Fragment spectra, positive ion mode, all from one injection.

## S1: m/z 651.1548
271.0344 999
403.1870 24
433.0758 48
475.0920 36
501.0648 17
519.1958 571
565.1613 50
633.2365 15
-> Composition C29H31O17+; not identified further. A better scan would help confirm this. Much of the strong signal is not assigned to this ion. RT = 3694 s Energy setting: 35.

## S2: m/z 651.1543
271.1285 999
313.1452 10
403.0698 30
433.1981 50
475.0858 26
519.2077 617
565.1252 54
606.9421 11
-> Composition C29H31O17+; not identified further. A better scan would help confirm this. Much of the strong signal is not assigned to this ion. RT = 3723 s Energy setting: 35.

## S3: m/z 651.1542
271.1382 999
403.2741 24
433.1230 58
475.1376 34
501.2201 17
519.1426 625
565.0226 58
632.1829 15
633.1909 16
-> Composition C29H31O17+; not identified further. A better scan would help confirm this. RT = 3750 s Energy setting: 35.

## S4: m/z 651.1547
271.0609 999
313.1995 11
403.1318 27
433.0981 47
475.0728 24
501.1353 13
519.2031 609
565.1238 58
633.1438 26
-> Ion C29H31O17+, likely [M+H]+ of C29H30O17; structure open. A better scan would help confirm this. (p = 0.77). RT = 3776 s Energy setting: 35.
Fragment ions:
- 433.0981 C17H21O13+
- 271.0609 C15H11O5+

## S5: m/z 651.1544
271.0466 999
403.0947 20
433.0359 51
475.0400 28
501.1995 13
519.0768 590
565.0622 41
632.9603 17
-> Composition C29H31O17+; not identified further. A better scan would help confirm this. RT = 3825 s Energy setting: 35.

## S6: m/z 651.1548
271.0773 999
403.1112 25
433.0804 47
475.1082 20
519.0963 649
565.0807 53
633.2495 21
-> Composition C29H31O17+; not identified further. A better scan would help confirm this. RT = 3856 s Energy setting: 35.

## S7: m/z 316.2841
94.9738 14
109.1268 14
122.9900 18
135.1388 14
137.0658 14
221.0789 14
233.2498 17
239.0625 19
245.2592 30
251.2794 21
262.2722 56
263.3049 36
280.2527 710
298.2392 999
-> Best ion formula, uncertain: C18H38NO3+. A better scan would help confirm this. Much of the strong signal is not assigned to this ion. RT = 3858 s Energy setting: 35.

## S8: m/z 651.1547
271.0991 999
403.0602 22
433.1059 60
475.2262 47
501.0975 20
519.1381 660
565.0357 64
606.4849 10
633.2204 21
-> Composition C29H31O17+; not identified further. A better scan would help confirm this. RT = 3882 s Energy setting: 35.

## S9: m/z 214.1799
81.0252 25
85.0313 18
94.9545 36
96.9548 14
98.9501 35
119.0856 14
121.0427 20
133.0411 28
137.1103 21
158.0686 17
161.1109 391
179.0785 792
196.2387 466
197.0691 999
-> Composition C12H24NO2+; not identified further. A better scan would help confirm this. Much of the strong signal is not assigned to this ion. RT = 3897 s Energy setting: 35.

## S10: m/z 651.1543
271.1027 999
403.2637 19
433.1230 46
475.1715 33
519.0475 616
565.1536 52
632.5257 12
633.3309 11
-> Ion C29H31O17+, likely [M+H]+ of C29H30O17; structure open. A better scan would help confirm this. (p = 0.77). RT = 3905 s Energy setting: 35.
Fragment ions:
- 565.1536 C26H29O14+
- 271.1027 C9H19O9+

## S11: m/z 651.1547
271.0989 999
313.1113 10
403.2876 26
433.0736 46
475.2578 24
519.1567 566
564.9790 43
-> Composition C29H31O17+; not identified further. A better scan would help confirm this. RT = 3933 s Energy setting: 35.

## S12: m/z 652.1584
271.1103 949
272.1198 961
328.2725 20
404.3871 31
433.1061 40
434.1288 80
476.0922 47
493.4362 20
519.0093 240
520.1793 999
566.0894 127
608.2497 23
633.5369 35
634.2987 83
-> Composition C29H31O17+; not identified further. What was isolated is the M+1 isotope of that ion. RT = 3934 s Energy setting: 35.

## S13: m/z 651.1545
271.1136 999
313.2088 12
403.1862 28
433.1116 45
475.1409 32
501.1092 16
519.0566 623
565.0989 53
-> Composition C29H31O17+; not identified further. A better scan would help confirm this. RT = 3953 s Energy setting: 35.

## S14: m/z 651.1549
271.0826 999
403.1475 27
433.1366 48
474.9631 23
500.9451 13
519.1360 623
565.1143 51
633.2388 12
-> Composition C29H31O17+; not identified further. A better scan would help confirm this. RT = 4029 s Energy setting: 35.

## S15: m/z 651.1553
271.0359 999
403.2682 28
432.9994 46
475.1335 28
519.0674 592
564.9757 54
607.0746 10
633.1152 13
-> Composition C29H31O17+; not identified further. A better scan would help confirm this. Much of the strong signal is not assigned to this ion. RT = 4056 s Energy setting: 35.

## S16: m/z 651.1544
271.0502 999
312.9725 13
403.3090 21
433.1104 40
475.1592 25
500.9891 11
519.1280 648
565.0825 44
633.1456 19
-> Composition C29H31O17+; not identified further. A better scan would help confirm this. Much of the strong signal is not assigned to this ion. RT = 4084 s Energy setting: 35.

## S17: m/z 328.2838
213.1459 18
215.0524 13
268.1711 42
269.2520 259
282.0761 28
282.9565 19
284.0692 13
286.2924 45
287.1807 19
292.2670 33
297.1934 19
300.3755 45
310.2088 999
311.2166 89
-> Best ion formula, uncertain: C19H38NO3+. A better scan would help confirm this. Much of the strong signal is not assigned to this ion. RT = 4108 s Energy setting: 35.

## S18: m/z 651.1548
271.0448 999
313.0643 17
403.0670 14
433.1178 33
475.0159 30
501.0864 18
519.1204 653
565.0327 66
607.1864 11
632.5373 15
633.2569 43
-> Composition C29H31O17+; not identified further. A better scan would help confirm this. (p = 0.98). RT = 4110 s Energy setting: 35.
Fragment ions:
- 271.0448 C11H11O8+

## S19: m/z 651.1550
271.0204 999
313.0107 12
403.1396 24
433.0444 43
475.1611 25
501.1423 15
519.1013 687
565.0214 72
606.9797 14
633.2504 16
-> Composition C29H31O17+; not identified further. A better scan would help confirm this. Much of the strong signal is not assigned to this ion. RT = 4133 s Energy setting: 35.

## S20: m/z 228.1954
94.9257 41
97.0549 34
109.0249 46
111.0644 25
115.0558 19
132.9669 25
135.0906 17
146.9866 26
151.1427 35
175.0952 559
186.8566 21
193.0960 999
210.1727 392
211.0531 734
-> Best ion formula, uncertain: C13H26NO2+. A better scan would help confirm this. Much of the strong signal is not assigned to this ion. RT = 4203 s Energy setting: 35.

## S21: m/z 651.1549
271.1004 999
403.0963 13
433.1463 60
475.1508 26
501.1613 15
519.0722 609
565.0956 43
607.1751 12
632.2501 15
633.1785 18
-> Composition C29H31O17+; not identified further. A better scan would help confirm this. RT = 4214 s Energy setting: 35.

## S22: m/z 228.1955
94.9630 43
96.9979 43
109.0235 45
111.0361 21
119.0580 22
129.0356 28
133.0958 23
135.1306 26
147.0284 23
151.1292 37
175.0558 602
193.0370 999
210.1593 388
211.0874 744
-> Best ion formula, uncertain: C13H26NO2+. Much of the strong signal is not assigned to this ion. RT = 4225 s Energy setting: 35.

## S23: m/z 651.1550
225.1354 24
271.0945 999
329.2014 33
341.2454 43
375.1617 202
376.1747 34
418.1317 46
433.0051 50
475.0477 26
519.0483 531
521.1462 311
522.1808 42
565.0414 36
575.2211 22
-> Composition C29H31O17+; not identified further. A better scan would help confirm this. RT = 4238 s Energy setting: 35.

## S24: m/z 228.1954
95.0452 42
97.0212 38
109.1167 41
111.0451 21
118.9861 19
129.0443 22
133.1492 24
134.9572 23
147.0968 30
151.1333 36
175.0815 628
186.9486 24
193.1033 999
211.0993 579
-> Best ion formula, uncertain: C13H26NO2+. Much of the strong signal is not assigned to this ion. RT = 4252 s Energy setting: 35.

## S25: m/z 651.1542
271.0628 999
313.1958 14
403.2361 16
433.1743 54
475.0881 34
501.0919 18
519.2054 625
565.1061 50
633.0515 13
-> Composition C29H31O17+; not identified further. A better scan would help confirm this. Much of the strong signal is not assigned to this ion. RT = 4268 s Energy setting: 35.

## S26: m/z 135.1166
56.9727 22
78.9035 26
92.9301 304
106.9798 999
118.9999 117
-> Composition C10H15+; not identified further. A better scan would help confirm this. Much of the strong signal is not assigned to this ion. RT = 4274 s Energy setting: 35.

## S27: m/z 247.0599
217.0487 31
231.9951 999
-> Composition C13H11O5+; not identified further. A better scan would help confirm this. Much of the strong signal is not assigned to this ion. RT = 4277 s Energy setting: 35.

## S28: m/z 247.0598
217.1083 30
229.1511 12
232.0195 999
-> Composition C13H11O5+; not identified further. A better scan would help confirm this. Much of the strong signal is not assigned to this ion. RT = 4279 s Energy setting: 35.

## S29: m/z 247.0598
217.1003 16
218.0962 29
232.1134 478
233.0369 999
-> Composition C13H11O5+; not identified further. A better scan would help confirm this. Much of the strong signal is not assigned to this ion. RT = 4290 s Energy setting: 35.

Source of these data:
Listed for the study as a whole: Petroselinum crispum, blank sample
Instrument: LTQ-FT (Thermo Fisher Scientific)
Run details: cultivar: Paramount; treatment: greenhouse grown, 34S labeled; organism: Petroselinum crispum; tissue: shoot
Data set: LC-MS analysis of parsley
Accession: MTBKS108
